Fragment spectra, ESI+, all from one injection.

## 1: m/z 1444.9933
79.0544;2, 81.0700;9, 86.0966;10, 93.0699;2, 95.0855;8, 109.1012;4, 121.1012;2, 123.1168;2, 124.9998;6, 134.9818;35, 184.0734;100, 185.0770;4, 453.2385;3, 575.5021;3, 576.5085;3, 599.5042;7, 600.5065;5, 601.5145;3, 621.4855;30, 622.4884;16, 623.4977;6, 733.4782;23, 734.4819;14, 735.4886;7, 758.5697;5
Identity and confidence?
Low-mass fragments fit 95.0855 C7H11+, 86.0966 C5H12N+, 81.0700 C6H9+. Observed at 374 s.

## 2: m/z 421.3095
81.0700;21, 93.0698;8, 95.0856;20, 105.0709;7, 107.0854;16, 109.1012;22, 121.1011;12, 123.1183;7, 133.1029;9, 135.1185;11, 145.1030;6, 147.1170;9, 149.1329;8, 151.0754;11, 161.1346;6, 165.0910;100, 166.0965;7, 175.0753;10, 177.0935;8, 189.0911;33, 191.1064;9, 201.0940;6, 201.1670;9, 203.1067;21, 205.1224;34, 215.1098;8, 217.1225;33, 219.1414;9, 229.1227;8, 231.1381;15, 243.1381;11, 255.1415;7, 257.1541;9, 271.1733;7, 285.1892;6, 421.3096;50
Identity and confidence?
Ion formula probably C29H41O2+. Estimated probability 0.76. Observed at 368 s.
Candidates, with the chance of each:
CC(C)=CCCC(C)=CC=CC(C)=CC=CC1(C)CCc2c(C)c(O)c(C)c(C)c2O1 as [M+H]+, p=19%
COc1cc(C)c(OC)c(CC=C(C)CC(O)C=C(C)CCC=C(C)C(O)CC=C(C)C)c1 as [M+H-2H2O]+ (in silico), p=5%
CC(=CCCC(C)=CCCC1(C)CCc2c(C)c(O)c(C)c(C)c2O1)CCC=C(CO)CO as [M+H-2H2O]+, p=3%
none of these, p=73%
Peak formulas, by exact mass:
421.3096 precursor
257.1541 C17H21O2+
243.1381 C16H19O2+
231.1381 C15H19O2+
229.1227 C15H17O2+
217.1225 C14H17O2+
205.1224 C13H17O2+
203.1067 C13H15O2+
191.1064 C12H15O2+
189.0911 C12H13O2+
175.0753 C11H11O2+
165.0910 C10H13O2+
151.0754 C9H11O2+
149.1329 C11H17+
147.1170 C11H15+
121.1011 C9H13+
109.1012 C8H13+
107.0854 C8H11+
95.0856 C7H11+
93.0698 C7H9+
81.0700 C6H9+

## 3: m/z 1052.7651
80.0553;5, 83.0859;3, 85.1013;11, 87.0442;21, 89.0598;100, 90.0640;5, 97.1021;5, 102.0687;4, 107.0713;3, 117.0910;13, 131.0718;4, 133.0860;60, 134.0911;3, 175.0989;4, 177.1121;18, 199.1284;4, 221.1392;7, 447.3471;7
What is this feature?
Tentatively CCCCCCCCCCCCCCCCOCCOCCOCCOCCOCCOCCOCCOCCOCCOCCOCCOCCOCCOCCOCCOCCOCCOCCO or a related isomer (C52H106O19, [M+NH4]+). Class: Organooxygen compounds. Estimated probability 0.67. Observed at 352 s.
Candidates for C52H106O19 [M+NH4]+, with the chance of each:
CCCCCCCCCCCCCCCCOCCOCCOCCOCCOCCOCCOCCOCCOCCOCCOCCOCCOCCOCCOCCOCCOCCOCCO, p=67%
none of these, p=33%
Peak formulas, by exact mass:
447.3471 C28H47O4+
221.1392 C10H21O5+
177.1121 C8H17O4+
133.0860 C6H13O3+
117.0910 C6H13O2+
97.1021 C7H13+
89.0598 C4H9O2+
87.0442 C4H7O2+
85.1013 C6H13+

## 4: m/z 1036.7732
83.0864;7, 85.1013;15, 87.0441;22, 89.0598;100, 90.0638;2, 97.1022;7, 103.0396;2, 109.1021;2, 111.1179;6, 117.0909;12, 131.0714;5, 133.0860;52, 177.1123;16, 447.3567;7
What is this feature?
Ion C52H110NO18+, likely [M+NH4]+ of C52H106O18; structure open. Estimated probability 0.84. Observed at 371 s.
Candidates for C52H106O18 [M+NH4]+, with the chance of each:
CCCCCCCCCCCCCCCCCCOCCOCCOCCOCCOCCOCCOCCOCCOCCOCCOCCOCCOCCOCCOCCOCCOCCO, p=48%
none of these, p=52%
Peak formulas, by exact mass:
177.1123 C8H17O4+
133.0860 C6H13O3+
117.0909 C6H13O2+
97.1022 C7H13+
89.0598 C4H9O2+
87.0441 C4H7O2+
85.1013 C6H13+
83.0864 C6H11+

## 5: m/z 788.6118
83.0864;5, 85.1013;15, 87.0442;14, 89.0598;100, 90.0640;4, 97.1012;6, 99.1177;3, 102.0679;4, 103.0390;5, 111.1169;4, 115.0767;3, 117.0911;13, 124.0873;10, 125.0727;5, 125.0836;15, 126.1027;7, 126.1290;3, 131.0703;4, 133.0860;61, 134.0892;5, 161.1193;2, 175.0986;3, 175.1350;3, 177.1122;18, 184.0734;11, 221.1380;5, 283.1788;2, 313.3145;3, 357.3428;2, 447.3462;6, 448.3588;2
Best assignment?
Tentatively CCCCCCCCCCCCCCCCOCCOCCOCCOCCOCCOCCOCCOCCOCCOCCOCCOCCO or a related isomer (C40H82O13, [M+NH4]+). Estimated probability 0.52. Observed at 355 s.
Candidates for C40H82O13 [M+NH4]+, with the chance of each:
CCCCCCCCCCCCCCCCOCCOCCOCCOCCOCCOCCOCCOCCOCCOCCOCCOCCO, p=38%
CCCCCCCCC(CCCCCC)COCCOCCOCCOCCOCCOCCOCCOCCOCCOCCOCCOCCO, p=5%
CCCCCCCCCCCCC(CC)COCCOCCOCCOCCOCCOCCOCCOCCOCCOCCOCCOCCO, p=4%
none of these, p=53%
Peak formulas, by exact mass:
221.1380 C10H21O5+
184.0734 C9H12O4+•
177.1122 C8H17O4+
133.0860 C6H13O3+
131.0703 C6H11O3+
117.0911 C6H13O2+
103.0390 C4H7O3+
97.1012 C7H13+
89.0598 C4H9O2+
87.0442 C4H7O2+
85.1013 C6H13+
83.0864 C6H11+

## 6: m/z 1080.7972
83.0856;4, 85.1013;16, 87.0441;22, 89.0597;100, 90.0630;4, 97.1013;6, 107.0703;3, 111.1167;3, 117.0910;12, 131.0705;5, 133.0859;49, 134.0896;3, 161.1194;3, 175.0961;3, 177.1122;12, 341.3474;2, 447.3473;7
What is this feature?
Ion C54H114NO19+, likely [M+NH4]+ of C54H110O19; structure open. Estimated probability 0.88. Observed at 370 s.
Candidates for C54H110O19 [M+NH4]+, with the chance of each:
CCCCCCCCCCCCCCCCCCOCCOCCOCCOCCOCCOCCOCCOCCOCCOCCOCCOCCOCCOCCOCCOCCOCCOCCO, p=48%
none of these, p=52%
Peak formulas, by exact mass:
447.3473 C28H47O4+
177.1122 C8H17O4+
133.0859 C6H13O3+
131.0705 C6H11O3+
117.0910 C6H13O2+
97.1013 C7H13+
89.0597 C4H9O2+
87.0441 C4H7O2+
85.1013 C6H13+
83.0856 C6H11+

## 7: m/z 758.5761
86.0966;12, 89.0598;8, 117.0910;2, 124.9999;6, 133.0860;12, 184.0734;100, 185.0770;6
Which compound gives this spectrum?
Low-mass fragments fit 133.0860 C6H13O3+, 89.0598 C4H9O2+, 86.0966 C5H12N+. Observed at 355 s.

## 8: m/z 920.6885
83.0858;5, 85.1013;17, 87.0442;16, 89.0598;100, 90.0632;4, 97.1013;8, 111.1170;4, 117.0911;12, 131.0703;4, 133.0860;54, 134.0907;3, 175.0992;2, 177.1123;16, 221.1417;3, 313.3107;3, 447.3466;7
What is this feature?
Tentatively CCCCCCCCCCCCCCCCOCCOCCOCCOCCOCCOCCOCCOCCOCCOCCOCCOCCOCCOCCOCCO or a related isomer (C46H94O16, [M+NH4]+). Class: Organooxygen compounds. Estimated probability 0.51. Observed at 353 s.
Candidates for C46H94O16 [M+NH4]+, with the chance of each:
CCCCCCCCCCCCCCCCOCCOCCOCCOCCOCCOCCOCCOCCOCCOCCOCCOCCOCCOCCOCCO, p=37%
none of these, p=63%
Peak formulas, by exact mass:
447.3466 C28H47O4+
177.1123 C8H17O4+
133.0860 C6H13O3+
117.0911 C6H13O2+
97.1013 C7H13+
89.0598 C4H9O2+
87.0442 C4H7O2+
85.1013 C6H13+
83.0858 C6H11+

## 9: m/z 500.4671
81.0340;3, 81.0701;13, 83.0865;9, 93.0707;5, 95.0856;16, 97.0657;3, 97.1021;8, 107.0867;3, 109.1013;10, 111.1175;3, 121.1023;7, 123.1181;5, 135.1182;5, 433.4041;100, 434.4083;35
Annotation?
Ion formula probably C30H62NO4+. Another ion of the same compound would help confirm this. Estimated probability 0.69. Observed at 380 s.
Peak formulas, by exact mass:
433.4041 C29H53O2+ loss of CH9NO2
109.1013 C8H13+
97.1021 C7H13+
95.0856 C7H11+
93.0707 C7H9+
83.0865 C6H11+
81.0701 C6H9+

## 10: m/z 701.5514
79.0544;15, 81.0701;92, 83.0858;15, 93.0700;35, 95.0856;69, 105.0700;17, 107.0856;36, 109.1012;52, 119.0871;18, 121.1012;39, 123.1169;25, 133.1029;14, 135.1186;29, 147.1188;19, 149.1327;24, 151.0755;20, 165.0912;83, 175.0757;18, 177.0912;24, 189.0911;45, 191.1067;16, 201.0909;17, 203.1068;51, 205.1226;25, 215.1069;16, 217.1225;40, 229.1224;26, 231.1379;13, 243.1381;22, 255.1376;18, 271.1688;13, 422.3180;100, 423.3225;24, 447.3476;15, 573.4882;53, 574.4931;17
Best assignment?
Formula candidates: C47H73O4+ 0.53. The first would be C47H72O4 as [M+H]+. Under C47H73O4+: assigned ions: 573.4882 C37H65O4+, 447.3476 C28H47O4+, 271.1688 C18H23O2+, 255.1376 C17H19O2+, 243.1381 C16H19O2+, 231.1379 C15H19O2+, 229.1224 C15H17O2+, 217.1225 C14H17O2+, 215.1069 C14H15O2+, 205.1226 C13H17O2+, 203.1068 C13H15O2+, 201.0909 C13H13O2+, 191.1067 C12H15O2+, 189.0911 C12H13O2+, 177.0912 C11H13O2+, 175.0757 C11H11O2+, 165.0912 C10H13O2+, 151.0755 C9H11O2+, 149.1327 C11H17+, 123.1169 C9H15+, 121.1012 C9H13+, 109.1012 C8H13+, 107.0856 C8H11+, 105.0700 C8H9+, 95.0856 C7H11+, 93.0700 C7H9+, 83.0858 C6H11+, 81.0701 C6H9+, 79.0544 C6H7+. Observed at 362 s.

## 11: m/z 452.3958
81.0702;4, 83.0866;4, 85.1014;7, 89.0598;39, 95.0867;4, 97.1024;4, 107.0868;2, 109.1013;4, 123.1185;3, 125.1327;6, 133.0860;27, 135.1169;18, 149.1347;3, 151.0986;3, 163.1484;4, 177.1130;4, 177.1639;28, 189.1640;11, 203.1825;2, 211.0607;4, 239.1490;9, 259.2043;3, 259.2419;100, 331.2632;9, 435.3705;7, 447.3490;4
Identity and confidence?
Ion C24H54NO6+, likely [M+NH4]+ of C24H50O6; structure open. Estimated probability 0.75. Observed at 344 s.
Candidates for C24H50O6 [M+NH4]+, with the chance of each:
CCCCCCCCCCCCCCOCCOCCOCCOCCOCCO, p=38%
none of these, p=62%
Peak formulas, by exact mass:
239.1490 C10H23O6+
189.1640 C14H21+
177.1639 C13H21+
163.1484 C12H19+
135.1169 C10H15+
125.1327 C9H17+
109.1013 C8H13+
85.1014 C6H13+

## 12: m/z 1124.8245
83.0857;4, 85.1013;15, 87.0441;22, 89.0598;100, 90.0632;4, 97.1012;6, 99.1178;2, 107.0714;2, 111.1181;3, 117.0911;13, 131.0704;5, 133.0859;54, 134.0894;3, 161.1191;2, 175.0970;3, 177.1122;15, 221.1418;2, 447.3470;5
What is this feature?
Tentatively CCCCCCCCCCCCCCCCCCOCCOCCOCCOCCOCCOCCOCCOCCOCCOCCOCCOCCOCCOCCOCCOCCOCCOCCOCCO or a related isomer (C56H114O20, [M+NH4]+). Estimated probability 0.51. Observed at 369 s.
Candidates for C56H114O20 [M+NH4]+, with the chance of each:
CCCCCCCCCCCCCCCCCCOCCOCCOCCOCCOCCOCCOCCOCCOCCOCCOCCOCCOCCOCCOCCOCCOCCOCCOCCO, p=41%
none of these, p=59%
Peak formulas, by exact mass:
447.3470 C28H47O4+
177.1122 C8H17O4+
133.0859 C6H13O3+
131.0704 C6H11O3+
117.0911 C6H13O2+
97.1012 C7H13+
89.0598 C4H9O2+
87.0441 C4H7O2+
85.1013 C6H13+
83.0857 C6H11+

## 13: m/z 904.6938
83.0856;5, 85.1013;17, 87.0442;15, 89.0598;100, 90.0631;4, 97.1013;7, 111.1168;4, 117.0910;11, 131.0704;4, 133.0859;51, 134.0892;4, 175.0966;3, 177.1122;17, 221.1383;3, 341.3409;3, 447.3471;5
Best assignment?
Ion C46H98NO15+, likely [M+NH4]+ of C46H94O15; structure open. Class: Organooxygen compounds. Estimated probability 0.88. Observed at 372 s.
Candidates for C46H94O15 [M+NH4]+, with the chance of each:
CCCCCCCCCCCCCCCCCCOCCOCCOCCOCCOCCOCCOCCOCCOCCOCCOCCOCCOCCOCCO, p=48%
none of these, p=52%
Peak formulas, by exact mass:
447.3471 C28H47O4+
177.1122 C8H17O4+
133.0859 C6H13O3+
131.0704 C6H11O3+
117.0910 C6H13O2+
97.1013 C7H13+
89.0598 C4H9O2+
87.0442 C4H7O2+
85.1013 C6H13+
83.0856 C6H11+

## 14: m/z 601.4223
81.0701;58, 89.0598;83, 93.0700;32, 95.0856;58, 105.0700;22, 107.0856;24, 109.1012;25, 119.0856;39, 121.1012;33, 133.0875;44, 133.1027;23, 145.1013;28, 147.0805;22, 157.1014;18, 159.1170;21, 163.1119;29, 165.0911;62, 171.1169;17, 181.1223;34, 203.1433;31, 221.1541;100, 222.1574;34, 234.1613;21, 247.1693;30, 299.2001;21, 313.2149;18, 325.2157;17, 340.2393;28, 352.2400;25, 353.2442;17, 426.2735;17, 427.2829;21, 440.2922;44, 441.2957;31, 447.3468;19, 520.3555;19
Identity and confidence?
Ion formula probably C40H57O4+. This scan alone may not settle the call. Estimated probability 0.59. Observed at 348 s.
Peak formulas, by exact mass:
520.3555 C34H48O4+•
447.3468 C28H47O4+
440.2922 C28H40O4+•
427.2829 C27H39O4+
352.2400 C24H32O2+•
340.2393 C23H32O2+•
325.2157 C22H29O2+
313.2149 C21H29O2+
299.2001 C20H27O2+
247.1693 C16H23O2+
234.1613 C15H22O2+•
221.1541 C14H21O2+
203.1433 C14H19O+
181.1223 C11H17O2+
171.1169 C13H15+
165.0911 C10H13O2+
163.1119 C11H15O+
159.1170 C12H15+
157.1014 C12H13+
147.0805 C10H11O+
145.1013 C11H13+
121.1012 C9H13+
119.0856 C9H11+
109.1012 C8H13+
107.0856 C8H11+
105.0700 C8H9+
95.0856 C7H11+
93.0700 C7H9+
81.0701 C6H9+

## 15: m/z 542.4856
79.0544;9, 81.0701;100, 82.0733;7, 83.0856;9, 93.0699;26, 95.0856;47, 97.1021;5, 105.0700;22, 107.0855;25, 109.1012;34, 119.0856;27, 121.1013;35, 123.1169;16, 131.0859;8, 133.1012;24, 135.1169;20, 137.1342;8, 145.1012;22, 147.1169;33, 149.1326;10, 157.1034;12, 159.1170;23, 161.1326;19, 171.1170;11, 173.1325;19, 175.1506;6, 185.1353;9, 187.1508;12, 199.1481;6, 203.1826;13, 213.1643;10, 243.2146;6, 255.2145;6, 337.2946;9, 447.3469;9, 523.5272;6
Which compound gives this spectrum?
Low-mass fragments fit 173.1325 C13H17+, 171.1170 C13H15+, 161.1326 C12H17+, 159.1170 C12H15+, 149.1326 C11H17+, 147.1169 C11H15+, 145.1012 C11H13+, 135.1169 C10H15+, 133.1012 C10H13+, 131.0859 C10H11+, 123.1169 C9H15+, 121.1013 C9H13+, 119.0856 C9H11+, 109.1012 C8H13+, 107.0855 C8H11+, 105.0700 C8H9+, 95.0856 C7H11+, 93.0699 C7H9+, 83.0856 C6H11+, 81.0701 C6H9+, 79.0544 C6H7+. Observed at 376 s.

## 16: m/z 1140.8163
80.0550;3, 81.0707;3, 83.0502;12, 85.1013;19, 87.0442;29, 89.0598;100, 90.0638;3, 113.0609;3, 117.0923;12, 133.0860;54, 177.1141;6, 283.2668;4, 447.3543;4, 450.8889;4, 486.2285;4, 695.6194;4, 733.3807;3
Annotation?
Tentatively Polyethylene glycol cetyl ether, CCCCCCCCCCCCCCCCOCCOCCOCCOCCOCCOCCOCCOCCOCCOCCOCCOCCOCCOCCOCCOCCOCCOCCOCCOCCO or a related isomer (C56H114O21, [M+NH4]+). Estimated probability 0.50. Observed at 351 s.
Candidates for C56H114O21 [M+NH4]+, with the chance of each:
Polyethylene glycol cetyl ether, CCCCCCCCCCCCCCCCOCCOCCOCCOCCOCCOCCOCCOCCOCCOCCOCCOCCOCCOCCOCCOCCOCCOCCOCCOCCO, p=37%
none of these, p=63%
Peak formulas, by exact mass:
133.0860 C6H13O3+
89.0598 C4H9O2+
87.0442 C4H7O2+
85.1013 C6H13+

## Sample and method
Sample origin: Zea mays
Instrument: Q-Exactive
Preparation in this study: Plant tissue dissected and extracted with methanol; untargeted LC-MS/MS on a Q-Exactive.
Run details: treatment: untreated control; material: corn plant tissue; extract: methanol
Data set: Corn-Bacillus Interaction V
Keywords: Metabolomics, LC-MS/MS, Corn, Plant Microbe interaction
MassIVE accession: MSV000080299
